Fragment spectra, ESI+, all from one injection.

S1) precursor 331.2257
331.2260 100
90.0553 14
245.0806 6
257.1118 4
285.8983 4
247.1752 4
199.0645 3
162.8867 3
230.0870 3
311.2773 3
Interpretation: Composition C19H32NaO3+; not identified further. This ion alone may not settle the call. RT = 9.7 min

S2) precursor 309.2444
277.2164 100 C18H29O2+ (CH4O lost)
309.2414 47 precursor
151.1135 32
99.0808 31 C6H11O+
161.1341 19
109.0992 18
153.1297 17
165.1252 15
241.2162 15 C15H29O2+ (C4H4O lost)
119.0818 14
Interpretation: Tentative composition C19H33O3+. RT = 9.8 min

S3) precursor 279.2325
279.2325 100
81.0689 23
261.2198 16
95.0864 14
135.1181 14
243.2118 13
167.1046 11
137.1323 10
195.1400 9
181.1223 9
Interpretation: Composition C18H31O2+; not identified further. RT = 9.8 min

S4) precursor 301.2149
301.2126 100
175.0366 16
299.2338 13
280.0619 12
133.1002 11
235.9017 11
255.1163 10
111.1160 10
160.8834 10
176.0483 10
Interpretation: Composition C18H30NaO2+; not identified further. This ion alone may not settle the call. RT = 9.8 min

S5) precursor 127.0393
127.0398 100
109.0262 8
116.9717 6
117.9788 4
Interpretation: Composition C6H7O3+; not identified further. RT = 9.8 min

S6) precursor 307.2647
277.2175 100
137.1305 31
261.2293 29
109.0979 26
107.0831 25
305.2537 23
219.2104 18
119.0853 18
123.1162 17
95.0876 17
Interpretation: Tentative composition C20H35O2+. Some main peaks are unassigned, so the spectrum may be mixed. RT = 9.9 min

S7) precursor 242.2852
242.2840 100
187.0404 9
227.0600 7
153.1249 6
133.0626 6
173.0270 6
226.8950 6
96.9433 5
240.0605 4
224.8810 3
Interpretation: Tentative composition C16H36N+. RT = 10.0 min

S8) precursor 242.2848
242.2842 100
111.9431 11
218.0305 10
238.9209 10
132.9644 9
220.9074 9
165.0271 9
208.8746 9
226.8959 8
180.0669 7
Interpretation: Tentative composition C16H36N+. RT = 10.0 min

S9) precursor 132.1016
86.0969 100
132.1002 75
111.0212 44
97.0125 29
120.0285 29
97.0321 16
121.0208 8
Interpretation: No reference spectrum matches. Formula: undetermined. Precursor loses CH2O2 to 86.0969. By mass alone: 86.0969 C5H12N+. Commonly read as 86.0969 (leucine or isoleucine immonium), though other structures fit. RT = 10.0 min

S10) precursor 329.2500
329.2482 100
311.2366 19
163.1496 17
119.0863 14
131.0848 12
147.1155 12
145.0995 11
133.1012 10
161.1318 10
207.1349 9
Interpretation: Tentative composition C22H33O2+. RT = 10.0 min

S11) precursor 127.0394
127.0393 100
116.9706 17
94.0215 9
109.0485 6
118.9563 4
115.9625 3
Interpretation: Tentative composition C6H7O3+. RT = 10.0 min

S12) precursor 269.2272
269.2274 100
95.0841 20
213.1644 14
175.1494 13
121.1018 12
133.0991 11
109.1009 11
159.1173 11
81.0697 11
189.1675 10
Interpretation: Composition C20H29+; not identified further. RT = 10.1 min

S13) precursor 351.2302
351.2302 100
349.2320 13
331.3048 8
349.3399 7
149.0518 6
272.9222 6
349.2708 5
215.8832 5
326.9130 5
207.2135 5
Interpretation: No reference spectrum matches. Formula: undetermined. RT = 10.1 min

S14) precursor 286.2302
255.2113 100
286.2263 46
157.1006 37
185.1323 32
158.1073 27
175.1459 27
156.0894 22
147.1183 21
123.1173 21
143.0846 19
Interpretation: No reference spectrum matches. Formula: undetermined. By mass alone: 123.1173 C9H15+. RT = 10.1 min

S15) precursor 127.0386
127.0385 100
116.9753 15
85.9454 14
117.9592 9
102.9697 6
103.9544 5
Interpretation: Reads as inorganic or metal-containing ion. This scan alone may not settle the call. RT = 10.1 min

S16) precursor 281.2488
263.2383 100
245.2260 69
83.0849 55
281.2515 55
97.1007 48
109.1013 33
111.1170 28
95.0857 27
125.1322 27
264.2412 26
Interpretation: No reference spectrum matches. Tentative formulas, best first: C18H33O2+ (score 0.91, explains 63%). If C18H33O2+: peaks explained: 263.2383 C18H31O+, 245.2260 C18H29+, 125.1322 C9H17+, 111.1170 C8H15+, 109.1013 C8H13+, 97.1007 C7H13+, 95.0857 C7H11+, 83.0849 C6H11+. Precursor loses H2O to 263.2383. RT = 10.2 min

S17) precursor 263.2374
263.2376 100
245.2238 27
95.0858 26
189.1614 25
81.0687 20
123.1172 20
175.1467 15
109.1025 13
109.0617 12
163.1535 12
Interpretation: Composition C18H31O+; not identified further. May be an in-source fragment. RT = 10.3 min

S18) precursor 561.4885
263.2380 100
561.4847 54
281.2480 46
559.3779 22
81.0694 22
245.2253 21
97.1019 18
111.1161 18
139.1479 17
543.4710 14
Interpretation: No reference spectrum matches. Tentative formulas, best first: C36H65O4+ (score 0.59, explains 44%). If right, neutral C36H64O4, [M+H]+. If C36H65O4+: assigned ions: 281.2480 C18H33O2+, 263.2380 C18H31O+, 139.1479 C10H19+, 97.1019 C7H13+, 81.0694 C6H9+. RT = 10.3 min

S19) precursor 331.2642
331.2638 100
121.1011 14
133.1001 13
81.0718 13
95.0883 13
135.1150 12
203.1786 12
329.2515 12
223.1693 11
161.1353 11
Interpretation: Composition C22H35O2+; not identified further. RT = 10.3 min

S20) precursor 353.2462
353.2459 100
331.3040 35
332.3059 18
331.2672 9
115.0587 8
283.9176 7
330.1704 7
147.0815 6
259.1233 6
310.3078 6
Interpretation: Composition C22H34NaO2+; not identified further. This ion alone may not settle the call. RT = 10.3 min

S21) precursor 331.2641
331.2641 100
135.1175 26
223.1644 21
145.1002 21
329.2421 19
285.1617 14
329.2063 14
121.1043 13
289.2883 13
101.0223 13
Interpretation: Composition C22H35O2+; not identified further. RT = 10.3 min

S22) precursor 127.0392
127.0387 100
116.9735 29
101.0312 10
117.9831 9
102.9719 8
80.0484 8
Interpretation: Tentative composition C6H7O3+. RT = 10.4 min

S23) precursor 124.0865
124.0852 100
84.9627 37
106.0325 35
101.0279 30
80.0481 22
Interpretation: Composition C6H10N3+; not identified further. This scan alone may not settle the call. RT = 10.4 min

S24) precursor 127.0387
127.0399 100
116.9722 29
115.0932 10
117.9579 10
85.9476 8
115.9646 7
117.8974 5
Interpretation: Composition C6H7O3+; not identified further. This scan alone may not settle the call. RT = 10.5 min

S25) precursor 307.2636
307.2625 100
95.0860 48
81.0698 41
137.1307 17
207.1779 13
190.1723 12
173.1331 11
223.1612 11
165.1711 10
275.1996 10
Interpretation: Composition C20H35O2+; not identified further. RT = 10.5 min

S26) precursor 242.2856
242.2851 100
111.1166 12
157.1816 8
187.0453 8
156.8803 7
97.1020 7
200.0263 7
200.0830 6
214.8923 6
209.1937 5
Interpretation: Tentative composition C16H36N+. This scan alone may not settle the call. RT = 10.5 min

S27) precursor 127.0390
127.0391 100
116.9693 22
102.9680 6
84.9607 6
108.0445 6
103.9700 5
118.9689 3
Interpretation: Tentative composition C6H7O3+. This scan alone may not settle the call. RT = 10.5 min

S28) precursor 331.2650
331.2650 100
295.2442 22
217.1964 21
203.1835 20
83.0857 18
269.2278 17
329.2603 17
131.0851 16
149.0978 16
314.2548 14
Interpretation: Composition C22H35O2+; not identified further. RT = 10.5 min

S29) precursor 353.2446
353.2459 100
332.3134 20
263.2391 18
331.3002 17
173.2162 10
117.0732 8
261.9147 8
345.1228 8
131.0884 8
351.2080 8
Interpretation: Tentative composition C22H34NaO2+. This ion alone may not settle the call. RT = 10.5 min

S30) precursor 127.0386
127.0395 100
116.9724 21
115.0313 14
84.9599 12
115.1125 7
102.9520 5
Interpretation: Tentative composition C6H7O3+. This scan alone may not settle the call. RT = 10.5 min

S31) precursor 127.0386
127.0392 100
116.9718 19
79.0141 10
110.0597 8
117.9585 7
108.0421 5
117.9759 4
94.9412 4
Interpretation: Tentative composition C6H7O3+. This scan alone may not settle the call. RT = 10.6 min

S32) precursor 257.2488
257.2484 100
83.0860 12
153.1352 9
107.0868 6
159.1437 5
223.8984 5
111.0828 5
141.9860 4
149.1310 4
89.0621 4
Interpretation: Tentative composition C16H33O2+. RT = 10.6 min

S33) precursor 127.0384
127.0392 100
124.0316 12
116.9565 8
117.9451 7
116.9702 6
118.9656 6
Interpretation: Tentative composition C6H7O3+. This scan alone may not settle the call. RT = 10.6 min

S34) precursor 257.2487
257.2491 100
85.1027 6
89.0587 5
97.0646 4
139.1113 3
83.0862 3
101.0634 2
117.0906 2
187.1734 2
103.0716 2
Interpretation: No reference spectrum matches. Formula: undetermined. By mass alone: 83.0862 C6H11+. RT = 10.7 min

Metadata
Organism: Mus musculus
MS platform: maXis
Preparation in this study: Tissue and biofluid extracts analysed by LC-MS/MS on a Bruker maXis qTOF; dilution series and pooled mixes included as quality controls.
Sample: treatment: poly I:C, no Streptococcus; material: liver
Project: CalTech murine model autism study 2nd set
